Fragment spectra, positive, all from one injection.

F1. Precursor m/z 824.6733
strong (>30%): 601.5182 [C39H69O4+] 824.6742 [C52H90NO6+ precursor]
medium (5-30%): 161.1326 [C12H17+] 525.3930 [C34H53O4+] 527.4088 [C34H55O4+]
weak (<5%): 263.2368 264.2691 599.6203 803.6156 806.7399 807.6465 822.0894
Result: Ion formula probably C52H90NO6+. Observed at 561 s.

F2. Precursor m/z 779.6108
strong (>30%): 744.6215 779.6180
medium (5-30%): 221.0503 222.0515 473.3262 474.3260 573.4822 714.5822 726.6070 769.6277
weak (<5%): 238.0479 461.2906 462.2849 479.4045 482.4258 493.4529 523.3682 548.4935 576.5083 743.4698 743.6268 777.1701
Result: Ion formula probably C48H84NaO6+. This ion alone may not settle the call. Observed at 575 s.

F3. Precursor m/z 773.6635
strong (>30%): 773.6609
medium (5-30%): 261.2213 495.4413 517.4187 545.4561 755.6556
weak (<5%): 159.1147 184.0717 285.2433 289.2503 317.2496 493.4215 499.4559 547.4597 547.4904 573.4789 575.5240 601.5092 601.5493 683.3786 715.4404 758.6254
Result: Mass differences fit H2O to 755.6556. Observed at 578 s.

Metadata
Source given for the study: Homo sapiens/Rattus norvegicus
This injection: method: QTOF positive mode
Study: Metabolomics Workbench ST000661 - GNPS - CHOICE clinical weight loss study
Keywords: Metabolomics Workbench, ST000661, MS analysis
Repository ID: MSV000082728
